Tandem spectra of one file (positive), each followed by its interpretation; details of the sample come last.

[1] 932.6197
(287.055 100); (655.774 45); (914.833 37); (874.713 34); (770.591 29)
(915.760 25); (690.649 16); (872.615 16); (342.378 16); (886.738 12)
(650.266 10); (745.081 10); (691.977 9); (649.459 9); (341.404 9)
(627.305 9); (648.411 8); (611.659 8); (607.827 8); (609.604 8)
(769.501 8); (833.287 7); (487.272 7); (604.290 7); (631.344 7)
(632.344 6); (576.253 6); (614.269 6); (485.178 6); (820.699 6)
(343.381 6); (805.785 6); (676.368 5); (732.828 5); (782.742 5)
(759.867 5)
Best ion formula, uncertain: C49H91NO13P+. A better scan would help confirm this. Eluted at 52.7 min.

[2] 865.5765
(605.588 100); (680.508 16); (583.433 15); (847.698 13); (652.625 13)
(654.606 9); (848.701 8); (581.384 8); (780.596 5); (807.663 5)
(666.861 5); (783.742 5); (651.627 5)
Tentatively the lipid PI 36:1 (C45H85O13P, [M+H]+). Another ion of the same compound would help confirm this. (p = 0.67). Eluted at 52.8 min.
Peak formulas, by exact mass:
581.384 C29H58O9P+
583.433 C30H64O8P+
605.588 C40H77O3+
651.627 C42H83O4+

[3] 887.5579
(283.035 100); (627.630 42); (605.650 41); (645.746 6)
Probably PI 36:1, C45H85O13P, as [M+Na]+. A better scan would help confirm this. (p = 0.75). Eluted at 53.0 min.
Peak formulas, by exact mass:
283.035 C10H13NaO6P+
627.630 C40H83O4+

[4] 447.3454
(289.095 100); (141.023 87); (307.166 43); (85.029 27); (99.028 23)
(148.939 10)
Best ion formula, uncertain: C28H47O4+. A better scan would help confirm this. Much of the strong signal is not assigned to this ion. Eluted at 53.0 min.

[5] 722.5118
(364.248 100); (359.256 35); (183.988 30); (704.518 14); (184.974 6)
The ion is C41H73NO7P+. Likely class: Glycerophospholipids. A better scan would help confirm this. (p = 0.92). Eluted at 53.0 min.
Peak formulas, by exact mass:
364.248 C21H34NO4+

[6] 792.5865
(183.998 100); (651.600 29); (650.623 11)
Best ion formula, uncertain: C46H83NO7P+. A better scan would help confirm this. Much of the strong signal is not assigned to this ion. Eluted at 53.1 min.

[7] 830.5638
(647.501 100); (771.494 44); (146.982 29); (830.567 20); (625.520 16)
C46H82NNaO8P+; most likely C46H82NO8P as [M+Na]+. No structure assigned. Likely class: Glycerophospholipids. (p = 0.78). Eluted at 53.1 min.
Peak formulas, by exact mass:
146.982 C2H5NaO4P+
771.494 C43H73NaO8P+ loss of C3H9N
830.567 precursor

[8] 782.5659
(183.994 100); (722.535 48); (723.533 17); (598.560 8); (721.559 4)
Tentatively the lipid PC 36:4 (C44H80NO8P, [M+H]+). (p = 0.60). Eluted at 53.1 min.
Peak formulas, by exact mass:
723.533 C42H76O7P+ loss of C2H5NO

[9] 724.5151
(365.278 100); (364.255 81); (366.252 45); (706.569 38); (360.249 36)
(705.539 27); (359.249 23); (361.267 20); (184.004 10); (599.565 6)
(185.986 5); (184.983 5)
Best ion formula, uncertain: C41H73NO7P+. What was isolated is the M+2 isotope of that ion. Eluted at 53.2 min.

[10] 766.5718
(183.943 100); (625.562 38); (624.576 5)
Best ion formula, uncertain: C44H81NO7P+. Much of the strong signal is not assigned to this ion. Eluted at 53.2 min.

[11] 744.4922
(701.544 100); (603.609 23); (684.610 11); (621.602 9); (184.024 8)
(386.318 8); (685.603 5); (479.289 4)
The ion is C41H72NNaO7P+. A better scan would help confirm this. Much of the strong signal is not assigned to this ion. Eluted at 53.4 min.

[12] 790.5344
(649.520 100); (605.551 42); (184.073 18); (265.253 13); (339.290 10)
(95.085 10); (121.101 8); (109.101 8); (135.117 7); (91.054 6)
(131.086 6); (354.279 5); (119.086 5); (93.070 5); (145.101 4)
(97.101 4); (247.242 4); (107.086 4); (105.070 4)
The ion is C45H77NO8P+. Likely class: Glycerophospholipids. A better scan would help confirm this. (p = 0.93). Eluted at 53.4 min.
Peak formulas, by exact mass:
91.054 C7H7+
93.070 C7H9+
95.085 C7H11+
97.101 C7H13+
105.070 C8H9+
107.086 C8H11+
109.101 C8H13+
119.086 C9H11+
121.101 C9H13+
131.086 C10H11+
135.117 C10H15+
145.101 C11H13+
184.073 C5H15NO4P+
247.242 C18H31+
265.253 C18H33O+
339.290 C21H39O3+
605.551 C39H73O4+
649.520 C43H69O4+

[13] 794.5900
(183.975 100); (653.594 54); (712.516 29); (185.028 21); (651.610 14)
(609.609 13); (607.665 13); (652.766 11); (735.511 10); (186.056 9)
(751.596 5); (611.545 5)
Best ion formula, uncertain: C42H85NO10P+. A better scan would help confirm this. Eluted at 53.5 min.

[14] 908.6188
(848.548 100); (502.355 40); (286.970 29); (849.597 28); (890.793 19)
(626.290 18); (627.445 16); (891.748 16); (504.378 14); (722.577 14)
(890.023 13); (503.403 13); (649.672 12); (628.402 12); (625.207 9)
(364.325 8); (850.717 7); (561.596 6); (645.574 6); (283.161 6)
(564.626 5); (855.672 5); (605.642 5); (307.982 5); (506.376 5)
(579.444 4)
Best ion formula, uncertain: C47H91NO13P+. A better scan would help confirm this. Eluted at 53.5 min.

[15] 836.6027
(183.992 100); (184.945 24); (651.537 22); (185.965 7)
Best ion formula, uncertain: C48H85NO8P+. What was isolated is the M+2 isotope of that ion. (p = 0.58). Eluted at 53.6 min.

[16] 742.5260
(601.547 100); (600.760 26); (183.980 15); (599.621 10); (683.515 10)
Tentatively the lipid PE 36:4 (C41H74NO8P, [M+H]+). What was isolated is the M+2 isotope of that ion. (p = 0.57). Eluted at 53.6 min.

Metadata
Source: Homo sapiens
MS platform: LTQ Orbitrap Velos
Preparation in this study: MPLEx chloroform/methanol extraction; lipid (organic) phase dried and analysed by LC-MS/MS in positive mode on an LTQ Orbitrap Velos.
Treatment: MERS-CoV expressing RFP infection
Method: lipidomics, positive mode
Material: Calu-3 2B4 cells
Time: 12 hours
Study: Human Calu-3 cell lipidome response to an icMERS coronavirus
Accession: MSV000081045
